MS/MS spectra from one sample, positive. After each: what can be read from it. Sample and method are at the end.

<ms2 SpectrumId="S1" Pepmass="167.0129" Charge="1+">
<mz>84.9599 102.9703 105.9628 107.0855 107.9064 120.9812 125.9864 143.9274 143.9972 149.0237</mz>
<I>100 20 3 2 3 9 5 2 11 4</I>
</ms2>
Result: Reads as inorganic or metal-containing ion. RT 137 s.

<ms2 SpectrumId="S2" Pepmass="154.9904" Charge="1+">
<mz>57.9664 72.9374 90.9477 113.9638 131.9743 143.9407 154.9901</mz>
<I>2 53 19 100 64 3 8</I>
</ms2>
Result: Reads as inorganic or metal-containing ion. RT 102 s.

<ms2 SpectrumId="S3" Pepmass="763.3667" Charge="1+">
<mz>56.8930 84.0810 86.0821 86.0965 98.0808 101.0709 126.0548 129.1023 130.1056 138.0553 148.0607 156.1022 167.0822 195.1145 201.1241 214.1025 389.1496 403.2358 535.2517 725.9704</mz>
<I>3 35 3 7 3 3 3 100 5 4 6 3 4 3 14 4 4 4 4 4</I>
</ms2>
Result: Small ions: 148.0607 C5H10NO4+, 129.1023 C6H13N2O+, 86.0965 C5H12N+, 84.0810 C5H10N+. Commonly read as 84.0810 (lysine or pipecolate immonium), though other structures fit. RT 125 s.

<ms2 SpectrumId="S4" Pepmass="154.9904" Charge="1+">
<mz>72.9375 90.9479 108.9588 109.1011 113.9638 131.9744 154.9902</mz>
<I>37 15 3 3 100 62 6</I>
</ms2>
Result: Reads as inorganic or metal-containing ion. RT 138 s.

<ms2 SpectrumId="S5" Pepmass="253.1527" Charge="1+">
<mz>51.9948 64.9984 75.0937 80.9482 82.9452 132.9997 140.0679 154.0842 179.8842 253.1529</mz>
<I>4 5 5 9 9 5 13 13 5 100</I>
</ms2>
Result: Tentative composition C11H22N2NaO3+. RT 80 s.

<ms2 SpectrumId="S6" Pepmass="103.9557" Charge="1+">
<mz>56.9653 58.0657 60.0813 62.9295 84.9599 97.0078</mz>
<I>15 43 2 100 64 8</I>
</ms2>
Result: Reads as inorganic or metal-containing ion. RT 116 s.

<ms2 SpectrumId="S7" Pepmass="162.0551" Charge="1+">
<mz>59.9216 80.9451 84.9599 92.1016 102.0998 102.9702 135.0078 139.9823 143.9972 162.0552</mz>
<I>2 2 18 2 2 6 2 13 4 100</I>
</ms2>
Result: Reads as metal adduct ion. RT 121 s.

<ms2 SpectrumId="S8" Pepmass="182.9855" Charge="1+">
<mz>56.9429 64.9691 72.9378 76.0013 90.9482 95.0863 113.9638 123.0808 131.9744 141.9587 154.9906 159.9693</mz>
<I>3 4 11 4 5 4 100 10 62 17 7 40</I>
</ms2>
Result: Reads as inorganic or metal-containing ion. RT 101 s.

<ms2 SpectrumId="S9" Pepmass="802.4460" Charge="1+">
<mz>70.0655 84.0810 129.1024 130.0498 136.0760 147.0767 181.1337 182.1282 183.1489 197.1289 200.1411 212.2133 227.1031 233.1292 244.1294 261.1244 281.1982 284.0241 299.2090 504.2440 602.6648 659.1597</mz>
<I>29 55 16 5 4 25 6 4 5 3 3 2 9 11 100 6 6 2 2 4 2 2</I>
<annotation>"C4H8N+" "C5H10N+" "C6H13N2O+" "C5H8NO3+" "C8H10NO+" "C5H11N2O3+" "C10H17N2O+" "C9H16N3O+" "C10H19N2O+" "" "" "" "C10H15N2O4+" "C13H17N2O2+" "C10H18N3O4+" "C14H17N2O3+" "C14H25N4O2+" "" "" "" "" ""</annotation>
</ms2>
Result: [M+H]+ of C38H59N9O10; probably CC(NC(=O)C(N)CCCCN)C(=O)NC(C(=O)N1CCCC1C(=O)NC(Cc1ccc(O)cc1)C(=O)N1CCCC1C(=O)NC(CCC(N)=O)C(=O)O)C(C)C or a near isomer. Likely class: Carboxylic acids and derivatives. RT 135 s.
Chance of each structure for C38H59N9O10 [M+H]+: CC(NC(=O)C(N)CCCCN)C(=O)NC(C(=O)N1CCCC1C(=O)NC(Cc1ccc(O)cc1)C(=O)N1CCCC1C(=O)NC(CCC(N)=O)C(=O)O)C(C)C (71%); not listed (29%)

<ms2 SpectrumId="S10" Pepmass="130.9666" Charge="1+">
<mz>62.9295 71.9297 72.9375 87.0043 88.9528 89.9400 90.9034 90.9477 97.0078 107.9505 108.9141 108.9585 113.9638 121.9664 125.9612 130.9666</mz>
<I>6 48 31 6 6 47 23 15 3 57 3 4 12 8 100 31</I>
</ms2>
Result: Reads as inorganic or metal-containing ion. RT 98 s.

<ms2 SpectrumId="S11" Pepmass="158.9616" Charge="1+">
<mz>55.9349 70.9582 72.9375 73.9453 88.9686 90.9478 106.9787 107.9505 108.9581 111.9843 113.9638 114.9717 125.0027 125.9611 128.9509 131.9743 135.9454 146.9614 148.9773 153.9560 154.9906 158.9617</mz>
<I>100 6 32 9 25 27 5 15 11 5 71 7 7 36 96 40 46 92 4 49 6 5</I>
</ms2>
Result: Reads as inorganic or metal-containing ion. RT 95 s.

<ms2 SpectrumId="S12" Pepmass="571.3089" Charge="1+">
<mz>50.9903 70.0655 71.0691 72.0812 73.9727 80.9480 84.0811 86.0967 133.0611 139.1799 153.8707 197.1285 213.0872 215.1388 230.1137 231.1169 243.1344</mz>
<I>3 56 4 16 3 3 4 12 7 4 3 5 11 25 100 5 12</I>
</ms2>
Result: Small ions: 86.0967 C5H12N+, 72.0812 C4H10N+, 70.0655 C4H8N+. Commonly read as 70.0655 (proline immonium), though other structures fit. RT 138 s.

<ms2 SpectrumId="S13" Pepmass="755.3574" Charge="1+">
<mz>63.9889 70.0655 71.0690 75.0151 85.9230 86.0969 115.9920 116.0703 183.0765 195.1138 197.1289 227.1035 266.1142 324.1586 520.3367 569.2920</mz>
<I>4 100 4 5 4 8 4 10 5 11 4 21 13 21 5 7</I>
<annotation>"" "C4H8N+" "" "" "" "C5H12N+" "" "C5H10NO2+" "C8H11N2O3+" "C10H15N2O2+" "C10H17N2O2+" "" "" "" "" ""</annotation>
</ms2>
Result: Ion C32H51N8O13+, likely [M+H]+ of C32H50N8O13; structure open. Likely class: Polypeptides. RT 147 s.

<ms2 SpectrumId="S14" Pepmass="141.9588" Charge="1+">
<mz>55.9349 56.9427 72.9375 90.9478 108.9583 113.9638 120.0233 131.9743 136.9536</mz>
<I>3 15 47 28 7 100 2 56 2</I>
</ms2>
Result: Reads as inorganic or metal-containing ion. RT 117 s.

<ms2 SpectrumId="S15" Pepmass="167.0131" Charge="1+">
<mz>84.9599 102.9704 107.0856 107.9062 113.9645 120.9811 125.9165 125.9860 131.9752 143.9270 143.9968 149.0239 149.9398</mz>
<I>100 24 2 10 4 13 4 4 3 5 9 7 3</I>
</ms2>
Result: Reads as inorganic or metal-containing ion. RT 106 s.

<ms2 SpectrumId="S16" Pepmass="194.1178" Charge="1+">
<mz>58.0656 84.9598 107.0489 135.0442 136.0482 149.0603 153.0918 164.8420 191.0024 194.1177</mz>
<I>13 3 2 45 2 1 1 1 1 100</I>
<annotation>"C3H8N+" "" "C7H7O+ loss of C4H9NO" "C8H7O2+ loss of C3H9N" "" "" "" "" "" "precursor"</annotation>
</ms2>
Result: Ion C11H16NO2+, likely [M]+ of C11H16NO2; structure open. RT 96 s.
Chance of each structure for C11H16NO2 [M]+: (4-carboxyphenyl)methyl-trimethylazanium, C[N+](C)(C)Cc1ccc(C(=O)O)cc1 (55%); (3-carboxyphenyl)methyl-trimethylazanium, C[N+](C)(C)Cc1cccc(C(=O)O)c1 (6%); not listed (39%)

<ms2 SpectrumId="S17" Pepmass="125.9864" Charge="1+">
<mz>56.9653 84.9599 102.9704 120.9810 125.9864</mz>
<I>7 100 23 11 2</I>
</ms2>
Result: Likely calcium adduct ion: CaC3H4NO2+. RT 144 s.

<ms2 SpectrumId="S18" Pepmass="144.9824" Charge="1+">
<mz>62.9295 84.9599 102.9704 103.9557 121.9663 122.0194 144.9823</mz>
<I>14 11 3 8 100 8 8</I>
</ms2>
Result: Reads as inorganic or metal-containing ion. RT 97 s.

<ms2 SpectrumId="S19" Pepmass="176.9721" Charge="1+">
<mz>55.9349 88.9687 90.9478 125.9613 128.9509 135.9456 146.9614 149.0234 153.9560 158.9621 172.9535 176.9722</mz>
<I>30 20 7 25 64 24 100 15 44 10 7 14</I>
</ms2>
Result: Reads as inorganic or metal-containing ion. RT 111 s.

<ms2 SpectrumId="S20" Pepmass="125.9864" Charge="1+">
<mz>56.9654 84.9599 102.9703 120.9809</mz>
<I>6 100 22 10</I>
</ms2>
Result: Likely calcium adduct ion: CaC3H4NO2+. RT 112 s.

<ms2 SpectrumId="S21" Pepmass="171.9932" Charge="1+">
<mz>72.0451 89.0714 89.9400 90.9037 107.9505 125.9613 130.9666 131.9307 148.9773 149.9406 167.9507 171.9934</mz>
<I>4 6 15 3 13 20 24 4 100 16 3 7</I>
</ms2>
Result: Reads as inorganic or metal-containing ion. RT 100 s.

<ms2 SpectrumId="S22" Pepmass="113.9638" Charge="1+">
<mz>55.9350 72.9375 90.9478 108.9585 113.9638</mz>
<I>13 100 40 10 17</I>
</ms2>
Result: Reads as inorganic or metal-containing ion. RT 143 s.

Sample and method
Mass spectrometer: Q Exactive
Sample metadata: run type: medium control
Data set: Cheese culture extracts 20190516
Accession: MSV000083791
